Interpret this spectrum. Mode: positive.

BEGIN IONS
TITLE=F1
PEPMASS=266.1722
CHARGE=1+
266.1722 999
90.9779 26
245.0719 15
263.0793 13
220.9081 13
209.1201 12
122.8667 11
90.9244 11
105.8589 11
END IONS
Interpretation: Composition C13H25NNaO3+; not identified further. Another ion of the same compound would help confirm this. Retention 3.7 min.

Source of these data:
Source given for the study: drinking fountain
MS platform: Q Exactive
Preparation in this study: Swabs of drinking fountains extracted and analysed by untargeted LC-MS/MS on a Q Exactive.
Setting: public drinking fountain
Material: drinking fountain swab
Project: Wide MS Course Human Habitat Group 5
